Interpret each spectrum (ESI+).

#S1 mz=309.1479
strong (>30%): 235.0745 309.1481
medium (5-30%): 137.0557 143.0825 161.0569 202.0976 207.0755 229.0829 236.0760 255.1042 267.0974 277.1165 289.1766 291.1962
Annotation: Composition C20H21O3+; not identified further. A better scan would help confirm this. tR 227 s.

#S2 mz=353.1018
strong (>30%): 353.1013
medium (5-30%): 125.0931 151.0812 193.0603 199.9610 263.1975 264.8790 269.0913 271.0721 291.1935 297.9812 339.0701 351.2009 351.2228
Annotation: Tentative composition C18H18NaO6+. This ion alone may not settle the call. tR 224 s.

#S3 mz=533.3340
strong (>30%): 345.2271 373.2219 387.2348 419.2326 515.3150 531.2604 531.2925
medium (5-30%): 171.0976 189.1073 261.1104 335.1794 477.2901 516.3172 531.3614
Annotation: Tentative composition C27H49O10+. A better scan would help confirm this. tR 225 s.

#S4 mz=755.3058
strong (>30%): 755.3097 [C34H52NaO17+ (precursor)]
medium (5-30%): 511.2625 [C28H40NaO7+] 635.2684 636.2714 695.3072
weak (<5%): 195.1160 [C15H15+] 431.1991 [C22H32NaO7+] 459.1927 [C23H32NaO8+] 575.2427 [C28H40NaO11+] 576.2526 696.2840 696.3123 752.3960 753.4641
Annotation: Tentative composition C34H52NaO17+. A better scan would help confirm this. (p = 0.77). tR 230 s.

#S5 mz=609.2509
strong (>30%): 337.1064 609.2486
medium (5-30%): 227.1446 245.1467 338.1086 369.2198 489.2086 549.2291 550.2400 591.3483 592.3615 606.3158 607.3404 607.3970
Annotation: Tentative composition C28H42NaO13+. tR 221 s.

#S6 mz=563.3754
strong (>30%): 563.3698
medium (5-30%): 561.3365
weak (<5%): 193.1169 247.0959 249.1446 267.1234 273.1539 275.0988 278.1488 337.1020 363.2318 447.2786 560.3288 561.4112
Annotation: Tentative composition C27H56NaO10+. This ion alone may not settle the call. tR 224 s.

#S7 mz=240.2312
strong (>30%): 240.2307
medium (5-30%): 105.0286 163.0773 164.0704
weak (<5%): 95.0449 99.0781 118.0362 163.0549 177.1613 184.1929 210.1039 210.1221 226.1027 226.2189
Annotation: Tentative composition C15H30NO+. May be an in-source fragment. tR 220 s.

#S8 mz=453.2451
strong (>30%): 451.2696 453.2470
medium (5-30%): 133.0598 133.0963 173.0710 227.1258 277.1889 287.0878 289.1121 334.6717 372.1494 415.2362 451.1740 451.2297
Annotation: Tentative composition C22H38NaO8+. The call may need more than this one scan. tR 223 s.

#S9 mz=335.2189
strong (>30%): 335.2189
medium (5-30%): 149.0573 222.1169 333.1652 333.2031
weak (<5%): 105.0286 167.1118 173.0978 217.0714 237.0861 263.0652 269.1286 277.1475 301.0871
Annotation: Tentative composition C18H32NaO4+. A better scan would help confirm this. tR 230 s.

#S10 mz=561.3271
strong (>30%): 227.1261 [C12H19O4+] 245.1394 [C12H21O5+] 355.2131 [C19H31O6+] 369.2302 373.2213 [C19H33O7+] 387.2344 [C20H35O7+] 401.2197 525.3085 [C28H45O9+ (2 H2O lost)] 543.3203 544.3244
medium (5-30%): 189.1125 [C9H17O4+] 415.2353 526.3114 559.3227
Annotation: Composition C28H49O11+; not identified further. (p = 0.93). tR 228 s.

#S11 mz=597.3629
strong (>30%): 595.3453 597.3619 [C33H49N4O6+ (precursor)]
medium (5-30%): 191.1105 233.0733 [C8H13N2O6+] 307.1873 337.1130 [C14H17N4O6+] 349.2000 369.1918 [C20H25N4O3+] 378.2332 [C20H32N3O4+] 379.2045 385.1988 [C23H29O5+] 393.2270 423.2329 594.3387
Annotation: Composition C33H49N4O6+; not identified further. Likely class: Tetrapyrroles and derivatives. A better scan would help confirm this. (p = 0.94). tR 227 s.

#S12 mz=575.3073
strong (>30%): 213.1097 [C11H17O4+] 227.1288 [C12H19O4+] 261.1090 [C15H17O4+] 337.1027 387.2007 [C19H31O8+] 401.2158 [C20H33O8+] 557.2926 [C28H45O11+ (H2O lost)]
medium (5-30%): 199.0943 [C10H15O4+] 338.1076 365.1468 415.2332 [C21H35O8+] 463.2644 [C26H39O7+] 540.2944 573.2958
Annotation: Composition C28H47O12+; not identified further. Likely class: Glycerolipids. A better scan would help confirm this. (p = 0.95). tR 226 s.

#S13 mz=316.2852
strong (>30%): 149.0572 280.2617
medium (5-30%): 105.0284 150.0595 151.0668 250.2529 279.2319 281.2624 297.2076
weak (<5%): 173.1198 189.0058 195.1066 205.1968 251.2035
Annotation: Tentative composition C18H38NO3+. Some main peaks are unassigned, so the spectrum may be mixed. tR 230 s.

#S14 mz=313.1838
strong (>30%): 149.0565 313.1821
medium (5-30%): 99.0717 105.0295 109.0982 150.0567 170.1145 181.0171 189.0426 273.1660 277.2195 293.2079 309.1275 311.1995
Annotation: Tentative composition C15H30NaO3S+. This ion alone may not settle the call. (p = 0.58). tR 222 s.

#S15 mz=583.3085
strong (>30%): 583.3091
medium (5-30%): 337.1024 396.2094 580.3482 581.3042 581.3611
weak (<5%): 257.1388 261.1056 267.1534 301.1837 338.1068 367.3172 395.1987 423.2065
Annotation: Tentative composition C28H48NaO11+. This ion alone may not settle the call. tR 229 s.

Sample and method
Organism or sample type: Homo sapiens
Mass spectrometer: maXis
Study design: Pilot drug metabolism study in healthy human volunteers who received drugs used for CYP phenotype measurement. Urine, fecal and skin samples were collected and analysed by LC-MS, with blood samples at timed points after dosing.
Clinical group: healthy
Material: skin
Data set: DrugMetabolism
Accession: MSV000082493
